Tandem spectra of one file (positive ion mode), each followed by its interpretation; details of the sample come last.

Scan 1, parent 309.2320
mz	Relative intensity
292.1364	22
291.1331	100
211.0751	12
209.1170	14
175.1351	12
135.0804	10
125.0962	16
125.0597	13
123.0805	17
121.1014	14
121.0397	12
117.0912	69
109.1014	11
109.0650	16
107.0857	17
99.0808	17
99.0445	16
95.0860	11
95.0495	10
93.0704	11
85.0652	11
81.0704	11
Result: Small ions: 121.1014 C9H13+, 109.1014 C8H13+, 109.0650 C7H9O+, 107.0857 C8H11+, 99.0808 C6H11O+, 99.0445 C5H7O2+, 95.0860 C7H11+, 95.0495 C6H7O+, 93.0704 C7H9+, 85.0652 C5H9O+, 81.0704 C6H9+. Retention time: 2.9 min.

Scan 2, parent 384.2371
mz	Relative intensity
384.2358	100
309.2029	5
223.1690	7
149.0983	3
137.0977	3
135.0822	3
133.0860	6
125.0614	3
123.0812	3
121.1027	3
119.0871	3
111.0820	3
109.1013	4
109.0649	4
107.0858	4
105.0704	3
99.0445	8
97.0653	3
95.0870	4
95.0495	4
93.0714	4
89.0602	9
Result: The ion is C18H35NNaO6+. Another ion of the same compound would help confirm this. Retention time: 2.9 min.

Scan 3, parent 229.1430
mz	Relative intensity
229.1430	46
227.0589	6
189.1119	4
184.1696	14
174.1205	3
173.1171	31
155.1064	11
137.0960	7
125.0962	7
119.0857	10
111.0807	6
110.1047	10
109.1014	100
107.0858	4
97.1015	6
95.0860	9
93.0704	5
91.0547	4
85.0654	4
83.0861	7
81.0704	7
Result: C12H21O4+; most likely C12H20O4 as [M+H]+. No structure assigned. (p = 0.89). Retention time: 2.8 min.
Fragment ions: 81.0704 C6H9+; 83.0861 C6H11+; 91.0547 C7H7+; 93.0704 C7H9+; 95.0860 C7H11+; 97.1015 C7H13+; 107.0858 C8H11+; 109.1014 C8H13+; 111.0807 C7H11O+; 119.0857 C9H11+; 125.0962 C8H13O+; 137.0960 C9H13O+; 155.1064 C9H15O2+; 173.1171 C9H17O3+; 229.1430 C12H21O4+ precursor

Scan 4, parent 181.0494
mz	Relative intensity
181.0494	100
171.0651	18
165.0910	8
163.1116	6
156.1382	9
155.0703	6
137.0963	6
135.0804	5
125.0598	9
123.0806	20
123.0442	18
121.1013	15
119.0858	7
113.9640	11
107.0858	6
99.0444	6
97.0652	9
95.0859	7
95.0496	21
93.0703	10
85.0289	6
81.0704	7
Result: Likely Syringic acid, COc1cc(C(=O)O)cc(OC)c1O or a close isomer (C9H10O5, [M+H-H2O]+). Retention time: 2.9 min.

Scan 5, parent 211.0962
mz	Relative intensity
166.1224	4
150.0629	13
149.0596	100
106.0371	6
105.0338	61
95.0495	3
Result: [M+H]+ of C11H14O4, probably 2-(2-Hydroxyethoxy)ethyl benzoate, O=C(OCCOCCO)c1ccccc1. (p = 0.76). Retention time: 2.9 min.
Structure candidates for C11H14O4 [M+H]+, most likely first: 2-(2-Hydroxyethoxy)ethyl benzoate, O=C(OCCOCCO)c1ccccc1 (76%); something else (24%)
Fragment ions: 105.0338 C7H5O+ benzoyl; 149.0596 C9H9O2+ (*CCOC(=O)c1ccccc1)

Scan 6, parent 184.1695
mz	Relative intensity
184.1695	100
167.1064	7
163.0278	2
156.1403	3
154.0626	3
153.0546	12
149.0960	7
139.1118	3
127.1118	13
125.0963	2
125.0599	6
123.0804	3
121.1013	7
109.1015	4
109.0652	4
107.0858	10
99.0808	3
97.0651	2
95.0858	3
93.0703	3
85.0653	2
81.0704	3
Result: Tentative composition C11H22NO+. (p = 0.64). Retention time: 2.9 min.
Structure candidates for C11H21NO [M+H]+, most likely first: N-cyclopropyloctanamide, CCCCCCCC(=O)NC1CC1 (10%); something else (90%)
Fragment ions: 81.0704 C6H9+; 85.0653 C5H9O+; 93.0703 C7H9+; 95.0858 C7H11+; 97.0651 C6H9O+; 99.0808 C6H11O+; 107.0858 C8H11+; 109.1015 C8H13+; 121.1013 C9H13+; 125.0963 C8H13O+; 127.1118 C8H15O+; 139.1118 C9H15O+; 184.1695 C11H22NO+ precursor

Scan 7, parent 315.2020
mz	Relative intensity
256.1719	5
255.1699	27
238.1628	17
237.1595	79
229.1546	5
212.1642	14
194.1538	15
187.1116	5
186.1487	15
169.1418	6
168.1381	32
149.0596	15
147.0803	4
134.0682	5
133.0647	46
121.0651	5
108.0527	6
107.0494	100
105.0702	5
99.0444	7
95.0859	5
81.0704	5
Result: Small ions: 107.0494 C7H7O+, 99.0444 C5H7O2+. Candidate ion formulas, none certain: C14H27N4O4+, score 0.27. Retention time: 2.9 min.

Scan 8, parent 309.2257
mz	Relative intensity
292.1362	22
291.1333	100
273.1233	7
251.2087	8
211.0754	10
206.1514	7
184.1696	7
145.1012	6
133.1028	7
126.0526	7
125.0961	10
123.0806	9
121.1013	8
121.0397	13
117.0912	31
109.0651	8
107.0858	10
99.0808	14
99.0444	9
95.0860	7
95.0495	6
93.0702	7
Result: The ion is C15H33O6+. This scan alone may not settle the call. Some main peaks are unassigned, so the spectrum may be mixed. Retention time: 2.9 min.

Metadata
Listed for the study as a whole: Homo sapiens, environmental samples
Mass spectrometer: Orbitrap (Q-Exactive)
Preparation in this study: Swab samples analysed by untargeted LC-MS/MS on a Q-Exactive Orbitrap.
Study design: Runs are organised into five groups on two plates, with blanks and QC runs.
Material: swab
